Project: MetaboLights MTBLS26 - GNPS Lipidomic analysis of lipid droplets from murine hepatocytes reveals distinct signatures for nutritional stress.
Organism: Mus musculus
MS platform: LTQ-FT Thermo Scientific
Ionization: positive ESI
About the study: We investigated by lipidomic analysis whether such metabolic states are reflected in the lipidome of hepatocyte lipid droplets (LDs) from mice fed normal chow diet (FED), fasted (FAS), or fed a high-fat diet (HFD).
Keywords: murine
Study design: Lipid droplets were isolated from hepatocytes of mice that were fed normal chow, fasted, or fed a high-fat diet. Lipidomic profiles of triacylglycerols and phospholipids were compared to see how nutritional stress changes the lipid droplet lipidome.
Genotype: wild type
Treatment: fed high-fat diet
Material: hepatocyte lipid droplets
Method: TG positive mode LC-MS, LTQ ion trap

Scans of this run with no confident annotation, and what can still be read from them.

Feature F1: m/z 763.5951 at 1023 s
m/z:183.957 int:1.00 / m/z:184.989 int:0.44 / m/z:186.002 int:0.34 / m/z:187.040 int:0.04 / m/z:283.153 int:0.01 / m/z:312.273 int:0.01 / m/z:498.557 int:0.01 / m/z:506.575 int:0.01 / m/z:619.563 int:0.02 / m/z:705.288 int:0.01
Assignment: Tentatively the lipid PC 33:1 (C41H80NO8P, [M+NH4]+). Estimated probability 0.57.

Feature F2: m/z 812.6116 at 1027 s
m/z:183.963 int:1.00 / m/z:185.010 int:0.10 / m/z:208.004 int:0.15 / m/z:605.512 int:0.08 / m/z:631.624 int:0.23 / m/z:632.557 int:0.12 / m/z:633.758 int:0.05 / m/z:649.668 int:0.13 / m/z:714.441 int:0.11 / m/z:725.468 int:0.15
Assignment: Tentatively the lipid PC 38:4 (C46H84NO8P, [M+H]+). What was isolated is the M+2 isotope of that ion. Estimated probability 0.52.

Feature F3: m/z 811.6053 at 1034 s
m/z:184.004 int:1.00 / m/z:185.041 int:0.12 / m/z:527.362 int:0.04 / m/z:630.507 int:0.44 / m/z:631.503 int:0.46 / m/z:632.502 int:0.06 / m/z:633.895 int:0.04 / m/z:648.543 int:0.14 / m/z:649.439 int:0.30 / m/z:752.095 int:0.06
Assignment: Tentatively the lipid PC 38:4 (C46H84NO8P, [M+H]+). What was isolated is the M+1 isotope of that ion. Estimated probability 0.62.

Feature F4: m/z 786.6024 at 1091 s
m/z:183.995 int:1.00 / m/z:439.366 int:0.12 / m/z:440.347 int:0.12 annotation:C22H51NO5P+ / m/z:441.283 int:0.03 / m/z:465.448 int:0.04 / m/z:512.375 int:0.03 / m/z:624.469 int:0.04 / m/z:625.527 int:0.03 / m/z:768.520 int:0.07 / m/z:769.602 int:0.05
Assignment: Best ion formula, uncertain: C44H85NO8P+. Estimated probability 0.52.

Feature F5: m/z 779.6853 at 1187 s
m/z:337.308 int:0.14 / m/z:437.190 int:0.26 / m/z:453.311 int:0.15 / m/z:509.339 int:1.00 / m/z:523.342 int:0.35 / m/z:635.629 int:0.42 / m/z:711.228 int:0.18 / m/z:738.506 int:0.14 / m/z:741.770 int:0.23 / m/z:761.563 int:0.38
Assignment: Best ion formula, uncertain: C47H91N2O6+. This ion alone may not settle the call. Some main peaks are unassigned, so the spectrum may be mixed.

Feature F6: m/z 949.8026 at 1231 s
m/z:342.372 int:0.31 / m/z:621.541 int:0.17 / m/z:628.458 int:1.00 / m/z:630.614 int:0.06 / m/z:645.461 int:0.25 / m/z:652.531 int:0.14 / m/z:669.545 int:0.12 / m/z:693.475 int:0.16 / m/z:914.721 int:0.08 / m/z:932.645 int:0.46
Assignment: Best ion formula, uncertain: C65H105O4+. Some main peaks are unassigned, so the spectrum may be mixed.

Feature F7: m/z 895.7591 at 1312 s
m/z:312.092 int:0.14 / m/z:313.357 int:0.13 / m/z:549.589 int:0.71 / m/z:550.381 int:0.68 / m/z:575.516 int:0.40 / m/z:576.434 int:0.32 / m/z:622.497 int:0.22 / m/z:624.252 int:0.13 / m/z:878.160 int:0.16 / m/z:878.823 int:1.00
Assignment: Best ion formula, uncertain: C57H100NO6+. What was isolated is the M+1 isotope of that ion.

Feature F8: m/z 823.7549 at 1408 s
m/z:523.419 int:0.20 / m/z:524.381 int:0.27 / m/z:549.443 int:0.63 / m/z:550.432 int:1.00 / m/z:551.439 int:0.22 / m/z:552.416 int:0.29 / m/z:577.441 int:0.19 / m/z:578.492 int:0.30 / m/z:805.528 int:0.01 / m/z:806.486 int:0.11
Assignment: Best ion formula, uncertain: C51H100NO6+. What was isolated is the M+1 isotope of that ion.

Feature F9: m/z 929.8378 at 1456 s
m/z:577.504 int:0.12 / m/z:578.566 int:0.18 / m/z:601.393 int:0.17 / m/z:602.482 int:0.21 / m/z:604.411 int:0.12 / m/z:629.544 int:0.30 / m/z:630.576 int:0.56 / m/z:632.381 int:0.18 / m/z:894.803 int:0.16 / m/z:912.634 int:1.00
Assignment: Best ion formula, uncertain: C59H110NO6+. What was isolated is the M+1 isotope of that ion. Estimated probability 0.65.

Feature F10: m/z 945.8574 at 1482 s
m/z:577.459 int:0.41 annotation:C34H61N2O5+ / m/z:579.657 int:0.54 annotation:C39H83N2+ / m/z:587.057 int:0.08 / m/z:595.597 int:0.08 / m/z:605.470 int:0.57 / m/z:640.455 int:0.04 / m/z:663.685 int:0.08 annotation:C48H87+ / m/z:899.696 int:1.00 / m/z:917.328 int:0.08 / m/z:917.863 int:0.06 annotation:C58H113N2O5+ (CO lost)
Assignment: Best ion formula, uncertain: C59H113N2O6+. This ion alone may not settle the call. Estimated probability 0.78.

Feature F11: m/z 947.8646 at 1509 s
m/z:577.515 int:0.48 / m/z:578.533 int:0.70 / m/z:579.035 int:0.19 / m/z:579.568 int:1.00 annotation:C38H75O3+ / m/z:606.170 int:0.34 / m/z:606.713 int:0.68 / m/z:607.592 int:0.78 / m/z:887.863 int:0.62 / m/z:901.741 int:0.93 / m/z:919.519 int:0.57
Assignment: Best ion formula, uncertain: C59H115N2O6+. This ion alone may not settle the call. Estimated probability 0.61.

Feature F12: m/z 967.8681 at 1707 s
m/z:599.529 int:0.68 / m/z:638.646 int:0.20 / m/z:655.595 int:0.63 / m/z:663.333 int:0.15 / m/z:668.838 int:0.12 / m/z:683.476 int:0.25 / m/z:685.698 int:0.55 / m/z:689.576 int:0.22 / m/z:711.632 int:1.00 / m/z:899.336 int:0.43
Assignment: Best ion formula, uncertain: C63H115O6+.

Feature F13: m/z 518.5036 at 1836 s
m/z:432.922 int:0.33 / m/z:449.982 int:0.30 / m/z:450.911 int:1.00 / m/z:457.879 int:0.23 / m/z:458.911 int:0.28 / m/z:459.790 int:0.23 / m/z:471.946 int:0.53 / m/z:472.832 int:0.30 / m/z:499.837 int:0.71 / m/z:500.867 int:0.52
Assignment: Reads as inorganic or metal-containing ion. Estimated probability 0.65.

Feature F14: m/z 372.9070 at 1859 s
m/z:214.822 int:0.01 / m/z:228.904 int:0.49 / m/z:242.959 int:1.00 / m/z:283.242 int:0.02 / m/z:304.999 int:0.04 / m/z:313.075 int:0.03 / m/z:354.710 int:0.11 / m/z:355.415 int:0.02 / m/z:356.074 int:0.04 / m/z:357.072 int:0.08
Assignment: Reads as inorganic or metal-containing ion. Estimated probability 0.65.

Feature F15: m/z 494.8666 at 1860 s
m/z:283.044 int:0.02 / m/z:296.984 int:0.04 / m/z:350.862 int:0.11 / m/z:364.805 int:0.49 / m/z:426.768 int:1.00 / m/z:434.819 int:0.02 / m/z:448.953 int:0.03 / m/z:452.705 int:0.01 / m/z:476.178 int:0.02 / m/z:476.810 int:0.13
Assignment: Reads as inorganic or metal-containing ion. Estimated probability 0.65.
